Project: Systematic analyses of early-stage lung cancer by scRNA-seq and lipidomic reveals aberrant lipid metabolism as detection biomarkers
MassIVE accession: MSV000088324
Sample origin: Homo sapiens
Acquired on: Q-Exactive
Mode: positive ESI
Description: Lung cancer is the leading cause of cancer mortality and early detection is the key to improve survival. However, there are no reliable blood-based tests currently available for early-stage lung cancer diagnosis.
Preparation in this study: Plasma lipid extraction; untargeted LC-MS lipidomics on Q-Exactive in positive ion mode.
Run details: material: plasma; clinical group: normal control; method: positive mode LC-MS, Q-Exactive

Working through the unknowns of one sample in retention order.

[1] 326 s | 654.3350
peaks = [(59.061, 52), (83.050, 10, "C5H7O+"), (84.009, 7), (88.113, 10), (91.931, 54), (102.129, 7), (147.117, 10, "C11H15+"), (337.025, 16), (364.906, 9), (386.290, 8), (393.088, 10, "C15H23O8P2+"), (525.186, 12, "C25H35O8P2+"), (581.239, 19), (637.307, 100, "C33H51O8P2+"), (638.308, 17)]
Interpretation: [M+NH4]+ of C33H50O8P2; best candidate, uncertain: CC(C)(C)c1ccc(OP2(=O)OCC3(CO2)COP(=O)(Oc2ccc(C(C)(C)C)cc2C(C)(C)C)OC3)c(C(C)(C)C)c1. A better scan would help confirm this.
Chance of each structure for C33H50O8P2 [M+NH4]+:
  CC(C)(C)c1ccc(OP2(=O)OCC3(CO2)COP(=O)(Oc2ccc(C(C)(C)C)cc2C(C)(C)C)OC3)c(C(C)(C)C)c1 65%
  other 35%

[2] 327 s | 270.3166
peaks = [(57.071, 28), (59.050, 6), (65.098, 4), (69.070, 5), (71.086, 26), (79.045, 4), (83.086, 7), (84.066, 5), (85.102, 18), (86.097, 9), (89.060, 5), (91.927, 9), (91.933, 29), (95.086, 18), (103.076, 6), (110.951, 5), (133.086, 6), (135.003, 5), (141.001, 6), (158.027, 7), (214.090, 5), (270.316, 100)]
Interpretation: Tentative composition C18H40N+.

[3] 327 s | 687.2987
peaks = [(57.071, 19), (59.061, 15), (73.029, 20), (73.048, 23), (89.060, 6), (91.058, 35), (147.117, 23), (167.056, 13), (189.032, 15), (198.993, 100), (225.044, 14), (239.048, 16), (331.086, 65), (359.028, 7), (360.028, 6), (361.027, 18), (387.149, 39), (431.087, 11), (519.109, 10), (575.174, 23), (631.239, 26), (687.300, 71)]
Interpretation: Precursor loses C4H8 to 631.239. Low-mass fragments fit 147.117 C11H15+, 89.060 C4H9O2+, 73.029 C3H5O2+, 59.061 C2H7N2+, 57.071 C4H9+. No formula scored well. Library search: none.

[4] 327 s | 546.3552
peaks = [(53.057, 4), (57.071, 8, "C4H9+"), (59.061, 48), (71.086, 7, "C5H11+"), (86.097, 26, "C5H12N+"), (88.113, 7, "C5H14N+"), (91.931, 45), (92.960, 5), (102.128, 8, "C6H16N+"), (104.108, 100, "C5H14NO+"), (134.961, 6), (146.983, 20, "C2H5NaO4P+"), (260.147, 6), (350.356, 6), (487.281, 54, "C23H45NaO7P+"), (546.353, 64, "precursor")]
Interpretation: Tentatively the lipid LPC 18:0 (C26H54NO7P, [M+Na]+).

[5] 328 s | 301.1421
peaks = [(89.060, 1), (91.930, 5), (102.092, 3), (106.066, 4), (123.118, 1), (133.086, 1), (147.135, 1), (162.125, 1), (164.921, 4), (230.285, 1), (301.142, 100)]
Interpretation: Low-mass fragments fit 123.118 C9H15+, 106.066 C7H8N+, 89.060 C4H9O2+. Commonly read as 89.060 (polyethylene glycol unit), though other structures fit. No formula scored well. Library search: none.

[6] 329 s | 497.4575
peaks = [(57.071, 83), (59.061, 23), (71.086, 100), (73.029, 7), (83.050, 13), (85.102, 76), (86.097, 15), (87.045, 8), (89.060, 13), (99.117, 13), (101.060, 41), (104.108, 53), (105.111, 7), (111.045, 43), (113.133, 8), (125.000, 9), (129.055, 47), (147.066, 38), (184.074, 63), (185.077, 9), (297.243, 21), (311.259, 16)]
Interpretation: Low-mass fragments fit 113.133 C8H17+, 104.108 C5H14NO+, 99.117 C7H15+, 89.060 C4H9O2+, 87.045 C4H7O2+, 86.097 C5H12N+, 85.102 C6H13+, 73.029 C3H5O2+, 71.086 C5H11+, 59.061 C2H7N2+, 57.071 C4H9+. Commonly read as 104.108 (choline), though other structures fit. No formula scored well. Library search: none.

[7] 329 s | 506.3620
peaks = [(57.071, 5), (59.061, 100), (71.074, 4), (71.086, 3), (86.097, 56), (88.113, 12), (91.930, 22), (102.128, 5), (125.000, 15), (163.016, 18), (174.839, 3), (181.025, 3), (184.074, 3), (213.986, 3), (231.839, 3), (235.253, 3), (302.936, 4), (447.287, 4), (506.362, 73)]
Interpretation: Tentative composition C26H53NO6P+. A better scan would help confirm this.

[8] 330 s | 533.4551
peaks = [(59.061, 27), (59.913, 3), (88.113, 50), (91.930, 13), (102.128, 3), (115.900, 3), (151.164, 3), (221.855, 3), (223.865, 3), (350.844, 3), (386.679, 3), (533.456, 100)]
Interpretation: Ion formula C32H62NaO4+; adduct and structure open. Another ion of the same compound would help confirm this.

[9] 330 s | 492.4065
peaks = [(59.061, 49), (60.082, 6, "C3H10N+"), (81.071, 1), (88.113, 13, "C5H14N+"), (91.929, 2), (102.128, 100, "C6H16N+"), (103.132, 3)]
Interpretation: Tentative composition C30H54NO4+.

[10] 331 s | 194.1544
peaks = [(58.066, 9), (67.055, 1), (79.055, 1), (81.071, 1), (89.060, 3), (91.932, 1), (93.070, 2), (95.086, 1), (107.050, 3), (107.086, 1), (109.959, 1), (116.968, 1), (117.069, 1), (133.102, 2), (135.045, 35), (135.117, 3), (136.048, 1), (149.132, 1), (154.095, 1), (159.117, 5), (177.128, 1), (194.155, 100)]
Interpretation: Ion C12H20NO+, likely [M+H]+ of C12H19NO; structure open.

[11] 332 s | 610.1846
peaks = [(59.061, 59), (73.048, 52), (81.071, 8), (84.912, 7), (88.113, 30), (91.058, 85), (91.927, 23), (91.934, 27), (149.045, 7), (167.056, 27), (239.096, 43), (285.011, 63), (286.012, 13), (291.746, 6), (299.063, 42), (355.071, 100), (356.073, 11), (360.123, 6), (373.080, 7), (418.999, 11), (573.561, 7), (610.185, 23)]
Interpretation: Reads as siloxane background ion.

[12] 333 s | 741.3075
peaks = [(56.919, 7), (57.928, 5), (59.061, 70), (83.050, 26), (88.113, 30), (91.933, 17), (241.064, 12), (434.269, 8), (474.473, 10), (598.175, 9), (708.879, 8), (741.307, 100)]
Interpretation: Low-mass fragments fit 88.113 C5H14N+, 59.061 C2H7N2+. No formula scored well. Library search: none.

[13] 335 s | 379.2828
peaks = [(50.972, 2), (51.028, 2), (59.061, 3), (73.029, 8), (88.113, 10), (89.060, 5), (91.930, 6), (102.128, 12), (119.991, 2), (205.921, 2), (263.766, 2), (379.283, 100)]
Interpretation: Low-mass fragments fit 102.128 C6H16N+, 89.060 C4H9O2+, 88.113 C5H14N+, 73.029 C3H5O2+, 59.061 C2H7N2+. Commonly read as 89.060 (polyethylene glycol unit), though other structures fit. No formula scored well. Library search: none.

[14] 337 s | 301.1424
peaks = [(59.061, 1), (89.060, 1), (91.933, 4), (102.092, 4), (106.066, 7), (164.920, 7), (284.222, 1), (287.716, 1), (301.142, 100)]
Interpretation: Low-mass fragments fit 106.066 C7H8N+, 89.060 C4H9O2+, 59.061 C2H7N2+. Commonly read as 89.060 (polyethylene glycol unit), though other structures fit. No formula scored well. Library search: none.

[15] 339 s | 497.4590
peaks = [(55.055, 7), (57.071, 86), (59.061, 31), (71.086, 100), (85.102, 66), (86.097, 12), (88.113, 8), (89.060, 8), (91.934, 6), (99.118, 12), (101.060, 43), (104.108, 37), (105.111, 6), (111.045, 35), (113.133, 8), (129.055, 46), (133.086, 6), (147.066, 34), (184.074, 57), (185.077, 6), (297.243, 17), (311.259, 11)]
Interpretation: Low-mass fragments fit 113.133 C8H17+, 104.108 C5H14NO+, 99.118 C7H15+, 89.060 C4H9O2+, 88.113 C5H14N+, 86.097 C5H12N+, 85.102 C6H13+, 71.086 C5H11+, 59.061 C2H7N2+, 57.071 C4H9+, 55.055 C4H7+. Commonly read as 104.108 (choline), though other structures fit. No formula scored well. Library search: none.
